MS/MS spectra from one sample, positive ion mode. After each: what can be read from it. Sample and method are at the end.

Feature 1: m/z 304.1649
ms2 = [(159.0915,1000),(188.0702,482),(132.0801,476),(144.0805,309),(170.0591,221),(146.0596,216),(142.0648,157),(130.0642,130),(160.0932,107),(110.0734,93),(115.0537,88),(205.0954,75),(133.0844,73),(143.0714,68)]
C16H22N3O3+; most likely C16H21N3O3 as [M+H]+. No structure assigned. Class: Carboxylic acids and derivatives. A better scan would help confirm this. Confidence 0.92. Observed at 170 s.
Peak assignments: m/z 205.0954 C11H13N2O2+ (loss of C5H9NO); m/z 188.0702 C11H10NO2+; m/z 170.0591 C11H8NO+; m/z 159.0915 C10H11N2+; m/z 146.0596 C9H8NO+; m/z 144.0805 C10H10N+; m/z 142.0648 C10H8N+; m/z 132.0801 C9H10N+; m/z 130.0642 C9H8N+; m/z 115.0537 C9H7+
Ranked candidates for C16H21N3O3 [M+H]+: 41% tryptophylvaline, CC(C)C(NC(=O)C(N)Cc1c[nH]c2ccccc12)C(=O)O; 15% Val-trp, CC(C)C(N)C(=O)NC(Cc1c[nH]c2ccccc12)C(=O)O; 44% something else

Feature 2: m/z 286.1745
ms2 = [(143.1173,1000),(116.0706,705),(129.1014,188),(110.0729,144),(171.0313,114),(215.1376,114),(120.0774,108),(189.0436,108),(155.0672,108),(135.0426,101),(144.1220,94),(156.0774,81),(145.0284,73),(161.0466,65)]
Fragments with one fitting formula: 116.0706 C5H10NO2+. Observed at 134 s.

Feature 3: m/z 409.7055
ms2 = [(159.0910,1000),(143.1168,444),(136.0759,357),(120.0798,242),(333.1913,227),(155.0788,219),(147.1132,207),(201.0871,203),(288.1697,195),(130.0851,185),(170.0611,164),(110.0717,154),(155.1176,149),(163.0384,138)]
Fragments with one fitting formula: 159.0910 C10H11N2+, 136.0759 C8H10NO+, 120.0798 C8H10N+. Often a marker: 159.0910 (tryptophan immonium), 136.0759 (tyrosine immonium), 120.0798 (phenylalanine immonium); isomers are possible. Observed at 169 s.

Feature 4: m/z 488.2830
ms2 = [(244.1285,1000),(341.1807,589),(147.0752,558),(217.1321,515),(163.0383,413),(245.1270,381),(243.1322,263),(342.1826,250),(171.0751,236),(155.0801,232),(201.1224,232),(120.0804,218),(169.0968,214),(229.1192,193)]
Fragments with one fitting formula: 147.0752 C5H11N2O3+, 120.0804 C8H10N+. Often a marker: 120.0804 (phenylalanine immonium); isomers are possible. Observed at 161 s.

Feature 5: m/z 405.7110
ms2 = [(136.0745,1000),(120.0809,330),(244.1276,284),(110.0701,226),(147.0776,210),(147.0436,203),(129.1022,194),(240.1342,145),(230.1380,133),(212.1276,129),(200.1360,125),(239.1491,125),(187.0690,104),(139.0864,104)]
Fragments with one fitting formula: 120.0809 C8H10N+. Often a marker: 120.0809 (phenylalanine immonium); isomers are possible. Observed at 169 s.

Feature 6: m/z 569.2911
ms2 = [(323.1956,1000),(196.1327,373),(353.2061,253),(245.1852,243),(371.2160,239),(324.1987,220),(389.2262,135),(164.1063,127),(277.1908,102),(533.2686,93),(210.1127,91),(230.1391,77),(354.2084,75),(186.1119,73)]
Mass differences fit C6H12O6 to 389.2262, C12H20O10 to 245.1852. Observed at 145 s.

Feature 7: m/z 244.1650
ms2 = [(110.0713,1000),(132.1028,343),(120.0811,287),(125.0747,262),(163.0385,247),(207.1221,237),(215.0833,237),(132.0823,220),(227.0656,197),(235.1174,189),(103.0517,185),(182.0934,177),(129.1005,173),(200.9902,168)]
No annotation. Observed at 163 s.

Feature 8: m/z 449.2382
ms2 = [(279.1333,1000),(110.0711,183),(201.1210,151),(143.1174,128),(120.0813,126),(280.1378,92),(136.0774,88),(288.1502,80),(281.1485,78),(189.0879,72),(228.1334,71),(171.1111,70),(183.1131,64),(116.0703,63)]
Tentative composition C22H33N4O6+. Confidence 0.52. Observed at 171 s.
Peak assignments: m/z 281.1485 C14H21N2O4+; m/z 279.1333 C14H19N2O4+; m/z 228.1334 C10H18N3O3+; m/z 183.1131 C9H15N2O2+; m/z 143.1174 C7H15N2O+; m/z 120.0813 C8H10N+; m/z 116.0703 C5H10NO2+; m/z 110.0711 C5H8N3+

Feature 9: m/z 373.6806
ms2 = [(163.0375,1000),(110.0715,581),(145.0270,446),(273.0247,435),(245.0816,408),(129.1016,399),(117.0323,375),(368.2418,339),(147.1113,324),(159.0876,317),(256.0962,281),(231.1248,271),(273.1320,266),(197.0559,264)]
Unknown. Observed at 160 s.

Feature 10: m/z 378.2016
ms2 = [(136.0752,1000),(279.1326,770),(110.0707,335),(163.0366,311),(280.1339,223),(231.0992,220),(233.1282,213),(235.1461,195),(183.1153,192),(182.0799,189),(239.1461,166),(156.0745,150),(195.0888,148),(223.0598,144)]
Tentative composition C19H28N3O5+. Confidence 0.56. Observed at 143 s.
Peak assignments: m/z 279.1326 C14H19N2O4+ (loss of C5H9NO); m/z 235.1461 C18H19+; m/z 233.1282 C13H17N2O2+; m/z 231.0992 C12H13N3O2+•; m/z 223.0598 C11H11O5+; m/z 195.0888 C10H13NO3+•; m/z 183.1153 C14H15+; m/z 182.0799 C9H12NO3+; m/z 163.0366 C7H5N3O2+•; m/z 136.0752 C8H10NO+; m/z 110.0707 C5H8N3+
Ranked candidates for C19H27N3O5 [M+H]+: 40% Val-Tyr-Pro, CC(C)C(N)C(=O)NC(Cc1ccc(O)cc1)C(=O)N1CCCC1C(=O)O; 60% something else

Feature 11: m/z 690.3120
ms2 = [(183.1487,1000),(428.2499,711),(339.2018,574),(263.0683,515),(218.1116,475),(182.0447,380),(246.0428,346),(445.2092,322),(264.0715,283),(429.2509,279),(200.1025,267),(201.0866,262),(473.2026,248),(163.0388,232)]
C28H48N7O11S+; most likely C28H47N7O11S as [M+H]+. No structure assigned. Class: Polypeptides. Confidence 0.90. Observed at 142 s.
Peak assignments: m/z 200.1025 C8H14N3O3+; m/z 183.1487 C10H19N2O+

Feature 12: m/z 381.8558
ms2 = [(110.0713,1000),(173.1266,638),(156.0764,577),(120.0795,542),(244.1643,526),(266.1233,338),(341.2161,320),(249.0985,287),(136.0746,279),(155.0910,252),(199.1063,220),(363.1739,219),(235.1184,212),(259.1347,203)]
Not annotated. Observed at 168 s.

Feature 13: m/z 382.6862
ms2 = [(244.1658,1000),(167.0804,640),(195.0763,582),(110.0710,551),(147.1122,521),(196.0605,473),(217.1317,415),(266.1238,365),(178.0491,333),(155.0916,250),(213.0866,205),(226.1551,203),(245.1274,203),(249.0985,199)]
Fragments with one fitting formula: 147.1122 C6H15N2O2+. Observed at 157 s.

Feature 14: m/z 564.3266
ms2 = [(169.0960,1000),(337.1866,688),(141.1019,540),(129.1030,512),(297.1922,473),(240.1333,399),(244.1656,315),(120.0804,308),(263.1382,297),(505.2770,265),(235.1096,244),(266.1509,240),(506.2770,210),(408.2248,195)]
Fragments with one fitting formula: 129.1030 C6H13N2O+, 120.0804 C8H10N+. Often a marker: 120.0804 (phenylalanine immonium); isomers are possible. Observed at 173 s.

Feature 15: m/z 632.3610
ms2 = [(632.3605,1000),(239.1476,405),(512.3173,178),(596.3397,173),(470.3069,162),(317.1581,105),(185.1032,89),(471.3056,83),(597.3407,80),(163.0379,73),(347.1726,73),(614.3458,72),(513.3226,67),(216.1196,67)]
Mass differences fit 2 H2O to 596.3397, C6H10O5 to 470.3069. Observed at 152 s.

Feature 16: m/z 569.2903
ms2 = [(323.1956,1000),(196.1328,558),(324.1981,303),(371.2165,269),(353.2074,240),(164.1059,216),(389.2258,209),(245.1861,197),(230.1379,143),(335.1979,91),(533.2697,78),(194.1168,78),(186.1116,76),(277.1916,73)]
Mass differences fit C6H12O6 to 389.2258, C12H20O10 to 245.1861. Tentative formulas, best first: C28H45N2O8S+ (score 0.12, explains 100%). Observed at 143 s.

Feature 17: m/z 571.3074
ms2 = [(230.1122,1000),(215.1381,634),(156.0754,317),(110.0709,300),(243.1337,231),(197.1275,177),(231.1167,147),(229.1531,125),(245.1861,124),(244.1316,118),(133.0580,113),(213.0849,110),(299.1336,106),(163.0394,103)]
Tentatively CCC(C)C(NC(=O)C(N)CCC(=O)O)C(=O)NC(C(=O)N1CCCC1C(=O)NC(CC(N)=O)C(=O)O)C(C)C or a related isomer (C25H42N6O9, [M+H]+). A better scan would help confirm this. Confidence 0.51. Observed at 167 s.
Peak assignments: m/z 245.1861 C12H25N2O3+; m/z 244.1316 C15H18NO2+; m/z 230.1122 C9H16N3O4+; m/z 229.1531 C11H21N2O3+; m/z 215.1381 C10H19N2O3+; m/z 197.1275 C10H17N2O2+; m/z 163.0394 C9H7O3+; m/z 110.0709 C5H8N3+
Ranked candidates for C25H42N6O9 [M+H]+: 35% CCC(C)C(NC(=O)C(N)CCC(=O)O)C(=O)NC(C(=O)N1CCCC1C(=O)NC(CC(N)=O)C(=O)O)C(C)C; 65% something else

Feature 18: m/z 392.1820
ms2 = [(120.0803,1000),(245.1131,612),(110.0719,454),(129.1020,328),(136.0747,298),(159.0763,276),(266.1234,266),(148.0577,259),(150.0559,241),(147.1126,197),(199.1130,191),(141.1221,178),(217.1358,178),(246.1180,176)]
Fragments with one fitting formula: 120.0803 C8H10N+. Often a marker: 120.0803 (phenylalanine immonium); isomers are possible. Observed at 164 s.

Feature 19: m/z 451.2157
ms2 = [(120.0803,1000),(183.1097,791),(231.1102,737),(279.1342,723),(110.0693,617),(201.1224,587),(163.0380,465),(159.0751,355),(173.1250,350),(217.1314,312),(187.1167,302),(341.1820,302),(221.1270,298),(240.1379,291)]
Fragments with one fitting formula: 120.0803 C8H10N+. Often a marker: 120.0803 (phenylalanine immonium); isomers are possible. Observed at 165 s.

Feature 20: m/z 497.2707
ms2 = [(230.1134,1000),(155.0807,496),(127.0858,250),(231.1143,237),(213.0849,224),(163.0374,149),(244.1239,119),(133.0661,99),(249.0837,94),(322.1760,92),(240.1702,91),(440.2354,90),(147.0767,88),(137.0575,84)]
Tentative composition C22H37N6O7+. Confidence 0.59. Observed at 137 s.
Peak assignments: m/z 440.2354 C21H34N3O7+ (loss of CH3N3); m/z 322.1760 C16H24N3O4+; m/z 244.1239 C5H18N5O6+; m/z 240.1702 C12H22N3O2+; m/z 230.1134 C9H16N3O4+; m/z 163.0374 C7H5N3O2+•; m/z 155.0807 C7H11N2O2+; m/z 147.0767 C5H11N2O3+; m/z 127.0858 C6H11N2O+
Ranked candidates for C22H36N6O7 [M+H]+: 37% CCC(C)C(NC(=O)C1CCCN1C(=O)CN)C(=O)N1CCCC1C(=O)NC(CC(N)=O)C(=O)O; 3% CCC(C)C(NC(=O)CNC(=O)C1CCCN1)C(=O)N1CCCC1C(=O)NC(CC(N)=O)C(=O)O (in silico); 60% something else

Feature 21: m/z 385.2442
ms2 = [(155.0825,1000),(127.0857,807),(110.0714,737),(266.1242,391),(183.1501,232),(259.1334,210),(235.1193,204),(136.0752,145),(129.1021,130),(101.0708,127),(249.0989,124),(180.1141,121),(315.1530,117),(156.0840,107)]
C18H33N4O5+; most likely C18H32N4O5 as [M+H]+. No structure assigned. Class: Polypeptides. Confidence 0.91. Observed at 175 s.
Peak assignments: m/z 266.1242 C13H18N2O4+•; m/z 259.1334 C16H19O3+; m/z 235.1193 C13H17NO3+•; m/z 180.1141 C11H16O2+•; m/z 136.0752 C8H10NO+; m/z 129.1021 C6H13N2O+; m/z 127.0857 C6H11N2O+; m/z 110.0714 C5H8N3+; m/z 101.0708 C4H9N2O+

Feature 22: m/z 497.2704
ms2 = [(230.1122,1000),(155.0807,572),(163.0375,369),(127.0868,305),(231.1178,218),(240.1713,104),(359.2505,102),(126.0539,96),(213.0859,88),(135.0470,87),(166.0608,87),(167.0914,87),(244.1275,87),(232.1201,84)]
Tentative composition C22H37N6O7+. Confidence 0.59. Observed at 135 s.
Peak assignments: m/z 244.1275 C10H18N3O4+; m/z 230.1122 C9H16N3O4+; m/z 213.0859 C9H13N2O4+; m/z 166.0608 C7H8N3O2+; m/z 155.0807 C7H11N2O2+; m/z 127.0868 C6H11N2O+; m/z 126.0539 C6H8NO2+
Ranked candidates for C22H36N6O7 [M+H]+: 34% CCC(C)C(NC(=O)C1CCCN1C(=O)CN)C(=O)N1CCCC1C(=O)NC(CC(N)=O)C(=O)O; 66% something else

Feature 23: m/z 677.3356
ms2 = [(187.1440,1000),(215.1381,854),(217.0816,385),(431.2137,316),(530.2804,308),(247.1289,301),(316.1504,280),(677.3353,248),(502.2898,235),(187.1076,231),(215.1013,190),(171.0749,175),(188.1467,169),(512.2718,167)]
Tentative formulas, best first: C37H49N4O6S+ (score 0.08, explains 96%). Observed at 173 s.

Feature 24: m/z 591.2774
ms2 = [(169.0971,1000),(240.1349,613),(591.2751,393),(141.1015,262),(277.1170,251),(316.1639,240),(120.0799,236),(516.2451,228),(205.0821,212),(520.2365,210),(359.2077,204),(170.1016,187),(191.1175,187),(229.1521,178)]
Mass differences fit C2H5NO2 to 516.2451. Fragments with one fitting formula: 120.0799 C8H10N+. Often a marker: 120.0799 (phenylalanine immonium); isomers are possible. Observed at 172 s.

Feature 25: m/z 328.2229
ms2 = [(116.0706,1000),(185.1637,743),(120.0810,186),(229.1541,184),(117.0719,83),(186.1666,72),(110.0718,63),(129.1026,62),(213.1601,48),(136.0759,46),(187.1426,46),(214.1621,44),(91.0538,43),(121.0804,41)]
Tentatively Ile-Val-Pro, CCC(C)C(N)C(=O)NC(C(=O)N1CCCC1C(=O)O)C(C)C or a related isomer (C16H29N3O4, [M+H]+). Class: Carboxylic acids and derivatives. Confidence 0.52. Observed at 155 s.
Peak assignments: m/z 229.1541 C11H21N2O3+ (loss of C5H9NO); m/z 213.1601 C11H21N2O2+; m/z 187.1426 C9H19N2O2+; m/z 185.1637 C10H21N2O+; m/z 136.0759 C8H10NO+; m/z 129.1026 C6H13N2O+; m/z 120.0810 C8H10N+; m/z 116.0706 C5H10NO2+; m/z 110.0718 C5H8N3+; m/z 91.0538 C7H7+
Ranked candidates for C16H29N3O4 [M+H]+: 11% Val-Leu-Pro, CC(C)CC(NC(=O)C(N)C(C)C)C(=O)N1CCCC1C(=O)O; 10% Val-Ile-Pro, CCC(C)C(NC(=O)C(N)C(C)C)C(=O)N1CCCC1C(=O)O; 5% Ile-Val-Pro, CCC(C)C(N)C(=O)NC(C(=O)N1CCCC1C(=O)O)C(C)C; 74% something else

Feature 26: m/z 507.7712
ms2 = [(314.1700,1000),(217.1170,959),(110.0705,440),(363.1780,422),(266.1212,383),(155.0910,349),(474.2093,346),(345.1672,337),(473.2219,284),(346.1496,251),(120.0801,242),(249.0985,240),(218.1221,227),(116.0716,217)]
Fragments with one fitting formula: 120.0801 C8H10N+, 110.0705 C5H8N3+. Often a marker: 120.0801 (phenylalanine immonium), 110.0705 (histidine immonium); isomers are possible. Observed at 168 s.

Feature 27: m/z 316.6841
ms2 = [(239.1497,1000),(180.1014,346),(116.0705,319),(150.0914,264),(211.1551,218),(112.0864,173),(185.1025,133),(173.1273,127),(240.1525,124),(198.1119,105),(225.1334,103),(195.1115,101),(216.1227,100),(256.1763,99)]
Fragments with one fitting formula: 116.0705 C5H10NO2+. Observed at 153 s.

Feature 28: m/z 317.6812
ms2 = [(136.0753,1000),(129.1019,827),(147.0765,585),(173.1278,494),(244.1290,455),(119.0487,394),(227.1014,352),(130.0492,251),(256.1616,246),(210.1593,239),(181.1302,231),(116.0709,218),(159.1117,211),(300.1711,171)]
Fragments with one fitting formula: 116.0709 C5H10NO2+. Observed at 138 s.

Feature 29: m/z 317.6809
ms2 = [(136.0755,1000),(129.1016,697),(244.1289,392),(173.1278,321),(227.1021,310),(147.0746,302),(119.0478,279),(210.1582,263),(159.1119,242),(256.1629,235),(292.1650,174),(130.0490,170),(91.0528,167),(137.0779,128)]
Not annotated. Observed at 139 s.

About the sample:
Listed for the study as a whole: Homo sapiens, Rattus norvegicus
MS platform: maXis
Preparation in this study: Stool extracts, C18 reversed-phase UHPLC, Bruker maXis Impact QTOF, positive polarity LC-MS/MS.
Method: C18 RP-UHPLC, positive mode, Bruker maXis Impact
Material: stool
Project: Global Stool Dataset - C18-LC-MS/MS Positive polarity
Keywords: Stool
